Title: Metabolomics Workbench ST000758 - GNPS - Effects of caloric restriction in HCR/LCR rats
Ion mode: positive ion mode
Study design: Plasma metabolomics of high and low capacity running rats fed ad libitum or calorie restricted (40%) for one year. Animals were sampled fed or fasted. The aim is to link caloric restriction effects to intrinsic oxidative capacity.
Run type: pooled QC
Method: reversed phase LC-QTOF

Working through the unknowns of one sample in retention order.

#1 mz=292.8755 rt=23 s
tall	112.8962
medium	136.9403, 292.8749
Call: Reads as salt cluster ion (C2H6O6ClPNaK2+).

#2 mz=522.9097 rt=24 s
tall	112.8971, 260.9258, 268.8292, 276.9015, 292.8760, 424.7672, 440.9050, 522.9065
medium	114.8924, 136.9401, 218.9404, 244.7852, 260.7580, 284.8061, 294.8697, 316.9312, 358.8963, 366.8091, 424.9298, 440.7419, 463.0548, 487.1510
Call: Likely inorganic or metal-containing ion.

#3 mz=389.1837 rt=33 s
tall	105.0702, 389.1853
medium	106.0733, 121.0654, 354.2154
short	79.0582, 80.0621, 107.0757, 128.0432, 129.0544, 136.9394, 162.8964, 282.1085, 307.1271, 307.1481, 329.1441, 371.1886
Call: Fragments with one fitting formula: 121.0654 C8H9O+, 105.0702 C8H9+. No formula scored well. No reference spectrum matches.

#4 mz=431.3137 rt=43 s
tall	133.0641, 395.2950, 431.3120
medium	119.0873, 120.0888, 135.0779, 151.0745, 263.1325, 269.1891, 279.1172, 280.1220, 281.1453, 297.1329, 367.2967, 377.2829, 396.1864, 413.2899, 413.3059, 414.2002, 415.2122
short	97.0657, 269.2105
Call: Mass differences fit H2O to 413.3059, 2 H2O to 395.2950, 3 H2O to 377.2829. Fragments with one fitting formula: 97.0657 C6H9O+. No formula scored well. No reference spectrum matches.

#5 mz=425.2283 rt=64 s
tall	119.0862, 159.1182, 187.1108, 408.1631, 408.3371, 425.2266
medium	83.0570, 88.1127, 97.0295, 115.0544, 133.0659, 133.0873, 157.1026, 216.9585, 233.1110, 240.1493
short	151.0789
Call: Fragments with one fitting formula: 119.0862 C9H11+, 115.0544 C9H7+, 97.0295 C5H5O2+, 88.1127 C5H14N+. No formula scored well. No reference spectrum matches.

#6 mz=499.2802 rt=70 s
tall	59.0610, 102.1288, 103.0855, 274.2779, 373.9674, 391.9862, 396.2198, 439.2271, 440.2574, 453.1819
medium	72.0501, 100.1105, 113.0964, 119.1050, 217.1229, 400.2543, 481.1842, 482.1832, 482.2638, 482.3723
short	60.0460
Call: Fragments with one fitting formula: 102.1288 C6H16N+, 59.0610 C2H7N2+. No formula scored well. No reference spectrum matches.

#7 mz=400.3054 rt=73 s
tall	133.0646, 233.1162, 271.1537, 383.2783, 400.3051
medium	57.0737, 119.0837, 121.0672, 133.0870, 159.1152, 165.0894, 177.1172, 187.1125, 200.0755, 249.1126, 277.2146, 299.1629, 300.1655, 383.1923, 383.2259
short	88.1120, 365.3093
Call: Tentatively Triton X-45(n=4), CC(C)(C)CC(C)(C)c1ccc(OCCOCCOCCOCCO)cc1 (C22H38O5, [M+NH4]+). Likely class: Benzene and substituted derivatives.
Candidates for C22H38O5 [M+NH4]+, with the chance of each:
Triton X-45(n=4), CC(C)(C)CC(C)(C)c1ccc(OCCOCCOCCOCCO)cc1 (55%)
CCCCCC(C)(C)c1ccc(OCCOCCOCCOCCO)cc1 (3%)
something else (42%)
Peaks:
m/z 400.3051 C22H42NO5+ precursor
m/z 383.2783 C22H39O5+ (NH3 lost)
m/z 271.1537 C14H23O5+ (C8H19N lost)
m/z 187.1125 C13H15O+
m/z 133.0646 C9H9O+

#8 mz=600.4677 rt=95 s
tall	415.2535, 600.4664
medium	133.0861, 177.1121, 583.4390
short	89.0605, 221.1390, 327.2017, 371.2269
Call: [M+NH4]+ of C30H62O10; probably Polidocanol, CCCCCCCCCCCCOCCOCCOCCOCCOCCOCCOCCOCCOCCO or a near isomer. Likely class: Organooxygen compounds.
Candidates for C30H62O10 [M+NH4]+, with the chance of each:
Polidocanol, CCCCCCCCCCCCOCCOCCOCCOCCOCCOCCOCCOCCOCCO (85%)
something else (15%)
Peaks:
m/z 600.4664 C30H66NO10+ precursor
m/z 583.4390 C30H63O10+ (NH3 lost)
m/z 415.2535 C18H39O10+ (C12H27N lost)
m/z 371.2269 C16H35O9+
m/z 221.1390 C10H21O5+
m/z 177.1121 C8H17O4+
m/z 133.0861 C6H13O3+
m/z 89.0605 C4H9O2+

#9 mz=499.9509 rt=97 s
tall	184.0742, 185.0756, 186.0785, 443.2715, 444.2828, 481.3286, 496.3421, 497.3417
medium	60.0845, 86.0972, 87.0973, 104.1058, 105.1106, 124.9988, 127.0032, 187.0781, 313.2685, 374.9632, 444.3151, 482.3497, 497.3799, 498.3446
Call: Fragments with one fitting formula: 127.0032 C5H3O4+, 86.0972 C5H12N+. No formula scored well. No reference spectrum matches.

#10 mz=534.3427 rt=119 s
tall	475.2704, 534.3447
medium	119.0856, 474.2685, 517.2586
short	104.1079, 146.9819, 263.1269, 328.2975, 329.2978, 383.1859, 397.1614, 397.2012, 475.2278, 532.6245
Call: Mass differences fit C3H9N to 475.2704. Fragments with one fitting formula: 119.0856 C9H11+, 104.1079 C5H14NO+. No formula scored well. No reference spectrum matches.

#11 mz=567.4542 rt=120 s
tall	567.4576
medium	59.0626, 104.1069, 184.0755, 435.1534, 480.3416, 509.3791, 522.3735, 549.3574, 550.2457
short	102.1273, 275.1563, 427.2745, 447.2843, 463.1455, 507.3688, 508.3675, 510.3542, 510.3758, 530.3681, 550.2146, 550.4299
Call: Mass differences fit NH3 to 550.4299. Fragments with one fitting formula: 104.1069 C5H14NO+, 102.1273 C6H16N+. Commonly read as 104.1069 (choline), though other structures fit. No formula scored well. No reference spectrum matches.

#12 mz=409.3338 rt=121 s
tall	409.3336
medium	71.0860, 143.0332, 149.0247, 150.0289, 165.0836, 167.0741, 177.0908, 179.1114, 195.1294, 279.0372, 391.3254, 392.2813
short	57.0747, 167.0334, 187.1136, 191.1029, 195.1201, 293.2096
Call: Mass differences fit H2O to 391.3254. Fragments with one fitting formula: 71.0860 C5H11+. No formula scored well. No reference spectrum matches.

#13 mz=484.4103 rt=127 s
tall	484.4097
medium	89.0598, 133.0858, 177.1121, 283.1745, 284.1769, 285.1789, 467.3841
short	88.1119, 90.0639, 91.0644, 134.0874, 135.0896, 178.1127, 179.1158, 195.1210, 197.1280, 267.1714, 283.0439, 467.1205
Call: Best ion formula, uncertain: C25H56NO7+. The selected precursor is its M+2 isotope peak.

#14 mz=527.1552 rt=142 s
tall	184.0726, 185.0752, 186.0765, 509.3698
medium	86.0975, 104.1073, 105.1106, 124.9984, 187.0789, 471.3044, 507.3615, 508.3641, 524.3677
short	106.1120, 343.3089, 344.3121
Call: Fragments with one fitting formula: 104.1073 C5H14NO+, 86.0975 C5H12N+. Commonly read as 104.1073 (choline), though other structures fit. No formula scored well. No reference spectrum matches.

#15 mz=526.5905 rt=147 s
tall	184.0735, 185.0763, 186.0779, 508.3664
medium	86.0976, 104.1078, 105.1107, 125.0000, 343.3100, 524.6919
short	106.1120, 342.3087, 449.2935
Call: Fragments with one fitting formula: 104.1078 C5H14NO+, 86.0976 C5H12N+. Commonly read as 104.1078 (choline), though other structures fit. No formula scored well. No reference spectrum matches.
